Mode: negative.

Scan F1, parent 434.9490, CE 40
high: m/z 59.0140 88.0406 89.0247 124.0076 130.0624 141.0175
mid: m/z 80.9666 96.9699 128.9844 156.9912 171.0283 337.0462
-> Reads as salt cluster ion (C8H15O12PNaK2-). Confidence 0.77. Retention 1.3 min.

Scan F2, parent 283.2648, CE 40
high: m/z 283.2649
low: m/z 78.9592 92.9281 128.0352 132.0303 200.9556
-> Ion formula C18H35O2-; adduct and structure open. Retention 1.2 min.

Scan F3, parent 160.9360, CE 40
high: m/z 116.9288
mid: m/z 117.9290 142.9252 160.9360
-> Reads as inorganic or metal-containing ion. Confidence 0.80. Retention 0.9 min.

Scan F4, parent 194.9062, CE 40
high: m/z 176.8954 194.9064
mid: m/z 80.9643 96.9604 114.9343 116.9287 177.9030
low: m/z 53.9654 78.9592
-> Reads as inorganic or metal-containing ion. Confidence 0.80. The spectrum may be mixed. Retention 1.1 min.

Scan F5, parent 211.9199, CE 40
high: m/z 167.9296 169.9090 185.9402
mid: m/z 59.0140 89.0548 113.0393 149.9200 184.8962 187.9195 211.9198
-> Reads as inorganic or metal-containing ion. Confidence 0.80. Retention 0.9 min.

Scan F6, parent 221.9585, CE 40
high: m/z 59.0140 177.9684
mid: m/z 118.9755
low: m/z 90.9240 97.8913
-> Mass differences fit CO2 to 177.9684. Retention 0.9 min.

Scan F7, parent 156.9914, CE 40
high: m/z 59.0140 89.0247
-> Mass differences fit H3PO4 to 59.0140. Formula candidates: C3H6ClO5- 0.08. Retention 1.3 min.

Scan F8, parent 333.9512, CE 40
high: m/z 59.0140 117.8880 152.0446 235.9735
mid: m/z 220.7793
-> Reads as salt cluster ion (C6H11NO8PK2-). This scan alone may not settle the call. Confidence 0.94. Retention 1.3 min.

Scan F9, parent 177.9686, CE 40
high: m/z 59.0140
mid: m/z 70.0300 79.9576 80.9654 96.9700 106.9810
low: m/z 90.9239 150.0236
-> Unassigned. Retention 1.4 min.

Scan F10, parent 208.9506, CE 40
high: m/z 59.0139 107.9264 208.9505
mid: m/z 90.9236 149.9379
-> Reads as inorganic or metal-containing ion. Confidence 0.80. Retention 0.9 min.

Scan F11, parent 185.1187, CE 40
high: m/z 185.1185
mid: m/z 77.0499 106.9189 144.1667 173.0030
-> Ion formula C10H17O3-; adduct and structure open. The spectrum may be mixed. Retention 0.9 min.

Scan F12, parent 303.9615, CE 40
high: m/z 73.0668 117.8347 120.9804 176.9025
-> Reads as inorganic or metal-containing ion. Confidence 0.65. Retention 0.9 min.

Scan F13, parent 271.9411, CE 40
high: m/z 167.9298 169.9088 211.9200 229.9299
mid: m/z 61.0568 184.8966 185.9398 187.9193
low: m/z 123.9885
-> Reads as inorganic or metal-containing ion. Confidence 0.80. Retention 0.9 min.

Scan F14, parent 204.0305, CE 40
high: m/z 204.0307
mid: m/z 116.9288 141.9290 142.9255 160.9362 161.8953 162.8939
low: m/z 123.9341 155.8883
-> Reads as inorganic or metal-containing ion. Confidence 0.80. Retention 1.0 min.

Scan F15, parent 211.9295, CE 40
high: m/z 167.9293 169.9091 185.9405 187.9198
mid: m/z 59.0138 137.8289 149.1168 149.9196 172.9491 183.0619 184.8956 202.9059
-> Reads as inorganic or metal-containing ion. Confidence 0.80. The spectrum may be mixed. Retention 0.8 min.

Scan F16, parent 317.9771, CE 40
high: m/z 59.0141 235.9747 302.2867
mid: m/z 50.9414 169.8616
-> Reads as salt cluster ion (C6H11NO8PNaK-). This scan alone may not settle the call. Confidence 0.84. Retention 0.9 min.

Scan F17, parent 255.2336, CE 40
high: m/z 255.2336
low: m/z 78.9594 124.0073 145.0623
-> Ion formula C16H31O2-; adduct and structure open. Retention 1.2 min.

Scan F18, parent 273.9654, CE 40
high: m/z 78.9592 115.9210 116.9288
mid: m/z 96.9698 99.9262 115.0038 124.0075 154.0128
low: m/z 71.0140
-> Reads as inorganic or metal-containing ion. Confidence 0.80. Retention 1.2 min.

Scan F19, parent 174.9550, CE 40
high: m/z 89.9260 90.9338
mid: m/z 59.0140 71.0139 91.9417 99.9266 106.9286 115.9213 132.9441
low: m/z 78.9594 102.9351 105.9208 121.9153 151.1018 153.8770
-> Reads as inorganic or metal-containing ion. Confidence 0.80. Retention 0.9 min.

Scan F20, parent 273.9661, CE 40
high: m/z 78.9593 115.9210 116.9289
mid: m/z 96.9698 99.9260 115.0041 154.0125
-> Reads as inorganic or metal-containing ion. Confidence 0.80. Retention 1.2 min.

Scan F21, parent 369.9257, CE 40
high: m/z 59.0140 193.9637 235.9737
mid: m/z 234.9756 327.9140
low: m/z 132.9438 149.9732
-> Reads as inorganic or metal-containing ion. Confidence 0.80. Retention 0.9 min.

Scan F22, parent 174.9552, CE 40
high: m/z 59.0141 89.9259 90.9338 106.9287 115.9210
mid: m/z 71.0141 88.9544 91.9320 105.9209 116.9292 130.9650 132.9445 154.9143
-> Reads as inorganic or metal-containing ion. Confidence 0.80. Retention 1.1 min.

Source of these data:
MS platform: Thermo Q Exactive HF hybrid Orbitrap
Run type: pooled QC
This injection: chromatography: Reversed phase; Thermo Hypersil GOLD aQ (100 x 2.1mm,1.9um); material: Brain cortex
Data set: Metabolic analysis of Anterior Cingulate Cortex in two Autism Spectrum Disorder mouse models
